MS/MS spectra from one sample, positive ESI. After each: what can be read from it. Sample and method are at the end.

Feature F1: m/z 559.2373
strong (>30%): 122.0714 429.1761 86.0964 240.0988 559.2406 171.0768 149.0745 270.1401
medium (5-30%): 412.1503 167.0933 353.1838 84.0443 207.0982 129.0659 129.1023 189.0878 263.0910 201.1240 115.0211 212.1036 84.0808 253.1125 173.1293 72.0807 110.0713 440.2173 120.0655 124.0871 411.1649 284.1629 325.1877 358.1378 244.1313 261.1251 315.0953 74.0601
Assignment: Ion C23H39N6O6S2+, likely [M+H]+ of C23H38N6O6S2; structure open. A better scan would help confirm this. Confidence 0.77. Elutes at 169 s.
Peaks: 72.0807 = C4H10N+; 74.0601 = C3H8NO+; 84.0443 = C4H6NO+; 84.0808 = C5H10N+; 86.0964 = C5H12N+; 110.0713 = C5H8N3+; 115.0211 = C5H7OS+; 120.0655 = C4H10NO3+; 122.0714 = C6H8N3+; 124.0871 = C6H10N3+; 129.0659 = C5H9N2O2+; 129.1023 = C6H13N2O+; 149.0745 = C5H13N2OS+; 167.0933 = C7H11N4O+; 171.0768 = C7H11N2O3+; 173.1293 = C8H17N2O2+; 201.1240 = C9H17N2O3+; 212.1036 = C9H14N3O3+; 240.0988 = C10H14N3O4+; 253.1125 = C11H17N4OS+; 263.0910 = C14H15O5+; 315.0953 = C12H19N4O2S2+; 353.1838 = C17H29N4S2+; 358.1378 = C14H24N5O2S2+; 412.1503 = C22H26N3OS2+ (CH13N3O5 lost); 559.2406 = precursor

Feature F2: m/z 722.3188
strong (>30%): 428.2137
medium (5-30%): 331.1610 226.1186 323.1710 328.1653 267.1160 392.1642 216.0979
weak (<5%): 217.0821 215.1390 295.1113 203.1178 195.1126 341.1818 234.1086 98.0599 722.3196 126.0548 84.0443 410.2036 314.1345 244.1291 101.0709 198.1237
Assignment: Best ion formula, uncertain: C32H48N7O10S+. Confidence 0.67. Elutes at 169 s.
Peaks: 203.1178 = C12H15N2O+; 215.1390 = C10H19N2O3+; 216.0979 = C8H14N3O4+; 217.0821 = C8H13N2O5+; 226.1186 = C10H16N3O3+; 428.2137 = C18H30N5O7+; 722.3196 = precursor
Ranked candidates for C32H47N7O10S [M+H]+: CS(=O)CCC(N)C(=O)NC(Cc1ccccc1)C(=O)N1CCCC1C(=O)N1CCCC1C(=O)NC(CCC(N)=O)C(=O)NC(CO)C(=O)O (in silico): 0.10; other: 0.90

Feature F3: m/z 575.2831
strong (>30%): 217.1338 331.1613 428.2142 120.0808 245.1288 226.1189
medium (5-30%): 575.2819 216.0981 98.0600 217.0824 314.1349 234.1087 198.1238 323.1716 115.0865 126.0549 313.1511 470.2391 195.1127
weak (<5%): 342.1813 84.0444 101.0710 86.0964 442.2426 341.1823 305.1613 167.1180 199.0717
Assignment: Likely NC(=O)CCC(NC(=O)C1CCCN1C(=O)C1CCCN1C(=O)C(N)Cc1ccccc1)C(=O)NC(CO)C(=O)O or a close isomer (C27H38N6O8, [M+H]+). Confidence 0.78. Elutes at 173 s.
Peaks: 84.0444 = C4H6NO+; 98.0600 = C5H8NO+; 115.0865 = C5H11N2O+; 120.0808 = C8H10N+; 126.0549 = C6H8NO2+; 195.1127 = C10H15N2O2+; 198.1238 = C9H16N3O2+; 216.0981 = C8H14N3O4+; 217.1338 = C13H17N2O+; 226.1189 = C10H16N3O3+; 234.1087 = C8H16N3O5+; 245.1288 = C14H17N2O2+; 313.1511 = C13H21N4O5+; 314.1349 = C13H20N3O6+; 323.1716 = C15H23N4O4+; 331.1613 = C13H23N4O6+; 342.1813 = C19H24N3O3+; 428.2142 = C18H30N5O7+ (C9H9NO lost); 470.2391 = C24H32N5O5+ (C3H7NO3 lost); 575.2819 = precursor
Ranked candidates for C27H38N6O8 [M+H]+: NC(=O)CCC(NC(=O)C1CCCN1C(=O)C1CCCN1C(=O)C(N)Cc1ccccc1)C(=O)NC(CO)C(=O)O: 0.78; other: 0.22

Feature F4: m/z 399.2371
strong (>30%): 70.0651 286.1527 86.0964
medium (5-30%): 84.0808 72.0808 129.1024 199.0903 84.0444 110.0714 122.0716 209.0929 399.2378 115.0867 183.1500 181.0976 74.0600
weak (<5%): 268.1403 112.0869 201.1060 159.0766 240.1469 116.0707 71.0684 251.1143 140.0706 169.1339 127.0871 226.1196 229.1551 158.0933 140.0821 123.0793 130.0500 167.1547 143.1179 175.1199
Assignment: Tentatively Pyroglutamylisoleucylarginine, CCC(C)C(NC(=O)C1CCC(=O)N1)C(=O)NC(CCCN=C(N)N)C(=O)O or a related isomer (C17H30N6O5, [M+H]+). A better scan would help confirm this. Confidence 0.57. Elutes at 175 s.
Peaks: 70.0651 = C4H8N+; 72.0808 = C4H10N+; 74.0600 = C3H8NO+; 84.0444 = C4H6NO+; 84.0808 = C5H10N+; 86.0964 = C5H12N+; 110.0714 = C5H8N3+; 112.0869 = C5H10N3+; 115.0867 = C5H11N2O+; 122.0716 = C6H8N3+; 129.1024 = C6H13N2O+; 159.0766 = C6H11N2O3+; 181.0976 = C9H13N2O2+; 183.1500 = C10H19N2O+; 209.0929 = C10H13N2O3+ (C7H18N4O2 lost); 268.1403 = C11H18N5O3+ (C6H13NO2 lost); 399.2378 = precursor

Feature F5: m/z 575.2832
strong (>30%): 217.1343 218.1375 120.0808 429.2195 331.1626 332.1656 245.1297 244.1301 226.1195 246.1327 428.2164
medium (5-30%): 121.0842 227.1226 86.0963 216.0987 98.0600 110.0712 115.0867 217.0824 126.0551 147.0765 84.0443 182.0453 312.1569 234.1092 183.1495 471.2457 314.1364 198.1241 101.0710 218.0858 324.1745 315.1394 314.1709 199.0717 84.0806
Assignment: Likely NC(=O)CCC(NC(=O)C1CCCN1C(=O)C1CCCN1C(=O)C(N)Cc1ccccc1)C(=O)NC(CO)C(=O)O or a close isomer (C27H38N6O8, [M+H]+). Confidence 0.71. Elutes at 176 s.
Peaks: 84.0443 = C4H6NO+; 84.0806 = C5H10N+; 86.0963 = C5H12N+; 98.0600 = C5H8NO+; 101.0710 = C4H9N2O+; 110.0712 = C5H8N3+; 115.0867 = C5H11N2O+; 120.0808 = C8H10N+; 126.0551 = C6H8NO2+; 147.0765 = C5H11N2O3+; 183.1495 = C10H19N2O+; 198.1241 = C9H16N3O2+; 199.0717 = C8H11N2O4+; 216.0987 = C8H14N3O4+; 217.1343 = C13H17N2O+; 226.1195 = C10H16N3O3+; 234.1092 = C8H16N3O5+; 244.1301 = C10H18N3O4+; 314.1709 = C14H24N3O5+; 315.1394 = C22H19O2+; 324.1745 = C24H22N+; 332.1656 = C22H22NO2+; 471.2457 = C21H35N4O8+ (C6H4N2 lost)
Ranked candidates for C27H38N6O8 [M+H]+: NC(=O)CCC(NC(=O)C1CCCN1C(=O)C1CCCN1C(=O)C(N)Cc1ccccc1)C(=O)NC(CO)C(=O)O: 0.71; other: 0.29

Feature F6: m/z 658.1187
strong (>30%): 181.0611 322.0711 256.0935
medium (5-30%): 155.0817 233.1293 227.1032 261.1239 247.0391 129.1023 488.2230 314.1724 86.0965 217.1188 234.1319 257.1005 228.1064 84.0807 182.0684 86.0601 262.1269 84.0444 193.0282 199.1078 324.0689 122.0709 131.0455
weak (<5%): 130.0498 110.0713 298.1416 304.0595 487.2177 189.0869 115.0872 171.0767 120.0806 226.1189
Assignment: By mass alone: 155.0817 C7H11N2O2+, 129.1023 C6H13N2O+, 122.0709 C6H8N3+, 86.0965 C5H12N+, 86.0601 C4H8NO+, 84.0807 C5H10N+, 84.0444 C4H6NO+. No confident formula. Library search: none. Elutes at 179 s.

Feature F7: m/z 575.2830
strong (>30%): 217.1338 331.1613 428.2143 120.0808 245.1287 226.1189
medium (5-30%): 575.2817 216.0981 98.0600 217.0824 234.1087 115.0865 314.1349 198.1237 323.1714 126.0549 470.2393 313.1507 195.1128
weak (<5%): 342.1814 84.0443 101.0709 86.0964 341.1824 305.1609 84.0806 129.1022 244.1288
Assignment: Likely NC(=O)CCC(NC(=O)C1CCCN1C(=O)C1CCCN1C(=O)C(N)Cc1ccccc1)C(=O)NC(CO)C(=O)O or a close isomer (C27H38N6O8, [M+H]+). Likely class: Polypeptides. Confidence 0.78. Elutes at 182 s.
Peaks: 84.0443 = C4H6NO+; 98.0600 = C5H8NO+; 115.0865 = C5H11N2O+; 120.0808 = C8H10N+; 126.0549 = C6H8NO2+; 195.1128 = C10H15N2O2+; 198.1237 = C9H16N3O2+; 216.0981 = C8H14N3O4+; 217.1338 = C13H17N2O+; 226.1189 = C10H16N3O3+; 234.1087 = C8H16N3O5+; 245.1287 = C14H17N2O2+; 313.1507 = C13H21N4O5+; 314.1349 = C13H20N3O6+; 331.1613 = C13H23N4O6+; 342.1814 = C19H24N3O3+; 428.2143 = C18H30N5O7+ (C9H9NO lost); 470.2393 = C24H32N5O5+ (C3H7NO3 lost); 575.2817 = precursor
Ranked candidates for C27H38N6O8 [M+H]+: NC(=O)CCC(NC(=O)C1CCCN1C(=O)C1CCCN1C(=O)C(N)Cc1ccccc1)C(=O)NC(CO)C(=O)O: 0.78; other: 0.22

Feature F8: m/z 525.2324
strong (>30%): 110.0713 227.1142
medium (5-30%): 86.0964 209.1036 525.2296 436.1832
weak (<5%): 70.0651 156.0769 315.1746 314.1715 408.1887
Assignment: Ion C22H33N6O9+, likely [M+H]+ of C22H32N6O9; structure open. Likely class: Polypeptides. Confidence 0.76. Elutes at 184 s.
Peaks: 70.0651 = C4H8N+; 86.0964 = C5H12N+; 110.0713 = C5H8N3+; 209.1036 = C9H13N4O2+; 227.1142 = C9H15N4O3+; 436.1832 = C19H26N5O7+ (C3H7NO2 lost); 525.2296 = precursor

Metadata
Organism or sample type: Escherichia coli
Mass spectrometer: Orbitrap ID-X
Study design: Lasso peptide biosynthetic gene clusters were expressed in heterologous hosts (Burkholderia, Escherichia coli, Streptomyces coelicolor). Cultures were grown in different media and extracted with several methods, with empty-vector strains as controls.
Method: Orbitrap ID-X LC-MS/MS
Extract: XAD resin
Study: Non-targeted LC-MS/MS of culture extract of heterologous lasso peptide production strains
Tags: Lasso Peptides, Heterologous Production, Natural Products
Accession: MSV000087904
